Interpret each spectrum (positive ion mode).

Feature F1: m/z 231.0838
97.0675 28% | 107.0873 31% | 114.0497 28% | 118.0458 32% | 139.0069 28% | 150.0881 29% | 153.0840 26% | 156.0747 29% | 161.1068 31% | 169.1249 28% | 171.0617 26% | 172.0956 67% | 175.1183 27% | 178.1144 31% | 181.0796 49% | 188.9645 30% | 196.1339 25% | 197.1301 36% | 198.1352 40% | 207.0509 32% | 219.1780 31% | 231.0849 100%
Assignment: Precursor loses C2H4O2 to 171.0617. No formula scored well. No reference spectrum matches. Retention time: 74 s.

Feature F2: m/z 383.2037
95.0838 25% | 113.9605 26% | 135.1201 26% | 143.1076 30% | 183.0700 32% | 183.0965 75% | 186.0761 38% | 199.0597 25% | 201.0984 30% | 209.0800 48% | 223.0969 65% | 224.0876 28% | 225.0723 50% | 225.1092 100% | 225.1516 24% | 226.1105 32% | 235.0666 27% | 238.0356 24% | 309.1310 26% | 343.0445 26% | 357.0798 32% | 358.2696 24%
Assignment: By mass alone: 143.1076 C8H15O2+. No formula scored well. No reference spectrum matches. Retention time: 109 s.

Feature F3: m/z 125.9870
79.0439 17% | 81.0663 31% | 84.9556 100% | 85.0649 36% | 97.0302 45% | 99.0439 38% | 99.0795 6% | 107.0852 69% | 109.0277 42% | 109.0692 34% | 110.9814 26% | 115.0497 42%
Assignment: No formula scored well. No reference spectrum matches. Retention time: 47 s.

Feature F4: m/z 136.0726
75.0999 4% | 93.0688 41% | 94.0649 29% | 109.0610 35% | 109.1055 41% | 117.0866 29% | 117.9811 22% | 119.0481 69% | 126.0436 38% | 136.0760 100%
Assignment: Precursor loses HCN to 109.0610. By mass alone: 94.0649 C6H8N+. No formula scored well. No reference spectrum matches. Retention time: 122 s.

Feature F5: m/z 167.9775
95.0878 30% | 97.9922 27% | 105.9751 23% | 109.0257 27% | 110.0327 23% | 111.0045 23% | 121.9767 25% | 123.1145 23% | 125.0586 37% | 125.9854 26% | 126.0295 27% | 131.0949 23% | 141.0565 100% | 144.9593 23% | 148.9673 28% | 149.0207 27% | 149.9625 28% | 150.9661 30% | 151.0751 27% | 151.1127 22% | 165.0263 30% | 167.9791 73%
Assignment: No formula scored well. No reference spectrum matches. Retention time: 106 s.

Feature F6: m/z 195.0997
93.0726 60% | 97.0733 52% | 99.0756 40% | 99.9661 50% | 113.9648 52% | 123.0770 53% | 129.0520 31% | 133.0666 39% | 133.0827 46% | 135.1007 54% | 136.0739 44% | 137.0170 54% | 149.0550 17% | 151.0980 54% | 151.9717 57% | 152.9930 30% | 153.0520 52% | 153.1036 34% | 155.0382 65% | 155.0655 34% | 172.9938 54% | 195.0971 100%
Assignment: Precursor loses C3H6 to 153.0520. No formula scored well. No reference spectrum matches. Retention time: 89 s.

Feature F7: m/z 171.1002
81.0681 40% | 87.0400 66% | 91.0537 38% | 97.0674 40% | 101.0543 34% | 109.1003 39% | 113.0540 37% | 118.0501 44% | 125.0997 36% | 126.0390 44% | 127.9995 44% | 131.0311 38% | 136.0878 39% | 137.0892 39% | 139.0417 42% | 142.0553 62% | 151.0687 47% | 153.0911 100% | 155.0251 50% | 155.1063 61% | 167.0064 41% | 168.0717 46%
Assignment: No formula scored well. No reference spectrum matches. Retention time: 105 s.

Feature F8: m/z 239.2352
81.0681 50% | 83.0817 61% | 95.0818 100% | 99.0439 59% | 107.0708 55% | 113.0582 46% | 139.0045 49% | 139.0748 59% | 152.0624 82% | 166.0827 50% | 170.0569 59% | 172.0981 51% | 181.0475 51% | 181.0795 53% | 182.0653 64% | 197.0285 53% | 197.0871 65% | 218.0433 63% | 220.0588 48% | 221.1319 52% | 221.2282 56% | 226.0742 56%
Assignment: Ion formula probably C16H31O+. A better scan would help confirm this. Some main peaks are unassigned, so the spectrum may be mixed. Retention time: 126 s.

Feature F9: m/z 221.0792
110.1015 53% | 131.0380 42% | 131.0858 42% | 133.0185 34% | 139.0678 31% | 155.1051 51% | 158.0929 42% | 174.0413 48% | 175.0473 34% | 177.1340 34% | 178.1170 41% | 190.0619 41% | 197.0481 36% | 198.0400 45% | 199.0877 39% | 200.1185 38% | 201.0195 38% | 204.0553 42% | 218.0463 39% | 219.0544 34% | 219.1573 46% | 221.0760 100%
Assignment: By mass alone: 131.0858 C10H11+. No formula scored well. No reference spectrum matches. Retention time: 139 s.

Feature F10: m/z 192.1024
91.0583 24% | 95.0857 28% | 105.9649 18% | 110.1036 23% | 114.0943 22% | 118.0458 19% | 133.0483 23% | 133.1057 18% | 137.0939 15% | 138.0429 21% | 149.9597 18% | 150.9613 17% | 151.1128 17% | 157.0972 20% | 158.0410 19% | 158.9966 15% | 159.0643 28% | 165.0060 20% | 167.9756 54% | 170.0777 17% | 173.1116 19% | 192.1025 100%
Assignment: Ion formula probably C11H14NO2+. Some main peaks are unassigned, so the spectrum may be mixed. Retention time: 73 s.

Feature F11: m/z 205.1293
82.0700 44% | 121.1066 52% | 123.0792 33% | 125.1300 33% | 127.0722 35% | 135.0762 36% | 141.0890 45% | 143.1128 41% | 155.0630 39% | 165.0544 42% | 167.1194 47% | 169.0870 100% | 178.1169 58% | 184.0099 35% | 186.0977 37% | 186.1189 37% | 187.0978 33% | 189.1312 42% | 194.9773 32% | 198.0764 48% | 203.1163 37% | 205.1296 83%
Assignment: No formula scored well. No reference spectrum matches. Retention time: 127 s.

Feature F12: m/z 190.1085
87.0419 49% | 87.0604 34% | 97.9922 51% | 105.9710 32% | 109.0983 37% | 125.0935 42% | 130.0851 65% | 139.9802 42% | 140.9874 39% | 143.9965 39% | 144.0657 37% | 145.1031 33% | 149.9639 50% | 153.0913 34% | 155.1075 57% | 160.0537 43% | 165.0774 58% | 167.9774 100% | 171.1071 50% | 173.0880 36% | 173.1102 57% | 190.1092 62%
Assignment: Precursor loses C2H6O to 144.0657. By mass alone: 144.0657 C6H10NO3+. No formula scored well. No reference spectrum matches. Retention time: 99 s.

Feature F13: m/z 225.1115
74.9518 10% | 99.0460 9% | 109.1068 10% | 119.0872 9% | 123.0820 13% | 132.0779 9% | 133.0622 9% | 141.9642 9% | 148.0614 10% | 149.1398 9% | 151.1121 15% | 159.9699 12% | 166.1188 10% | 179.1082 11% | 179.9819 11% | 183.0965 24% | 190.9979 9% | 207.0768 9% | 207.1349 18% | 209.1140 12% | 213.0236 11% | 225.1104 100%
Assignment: Ion formula probably C12H17O4+. Retention time: 62 s.

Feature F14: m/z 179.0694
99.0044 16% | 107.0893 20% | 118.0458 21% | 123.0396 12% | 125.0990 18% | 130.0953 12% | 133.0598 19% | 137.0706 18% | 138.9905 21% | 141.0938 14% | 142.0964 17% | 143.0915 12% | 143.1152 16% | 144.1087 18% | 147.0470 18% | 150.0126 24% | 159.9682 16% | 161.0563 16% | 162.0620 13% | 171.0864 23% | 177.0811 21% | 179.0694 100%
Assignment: Ion formula probably C10H11O3+. This spectrum alone may not be enough to confirm it. Some main peaks are unassigned, so the spectrum may be mixed. Retention time: 102 s.

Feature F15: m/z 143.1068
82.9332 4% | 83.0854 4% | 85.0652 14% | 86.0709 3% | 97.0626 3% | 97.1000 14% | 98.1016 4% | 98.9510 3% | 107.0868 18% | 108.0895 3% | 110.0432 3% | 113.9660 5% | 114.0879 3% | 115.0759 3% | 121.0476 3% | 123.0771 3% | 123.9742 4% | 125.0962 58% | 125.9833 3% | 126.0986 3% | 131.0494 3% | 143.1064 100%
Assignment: The ion is C8H15O2+. A better scan would help confirm this. (p = 0.98). Retention time: 122 s.
Annotated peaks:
- 143.1064: precursor
- 125.0962: C8H13O+ (loss of H2O)
- 115.0759: C6H11O2+ (loss of C2H4)
- 97.1000: C7H13+ (loss of CH2O2)
- 85.0652: C5H9O+ (loss of C3H6O)
- 83.0854: C6H11+ (loss of C2H4O2)
Candidates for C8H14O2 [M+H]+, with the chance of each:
- CCCC1CCCC(=O)O1: 16%
- 4,6-dimethyloxepan-2-one, CC1COC(=O)CC(C)C1: 9%
- 6,7-dimethyloxepan-2-one, CC1CCCC(=O)OC1C: 6%
- gamma-Octanolactone, CCCCC1CCC(=O)O1: 5%
- none of these: 64%

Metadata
Organism or sample type: Homo sapiens
Mass spectrometer: maXis
Material: house floor surface swab
Title: Amazon urbanization skin and environmental samples
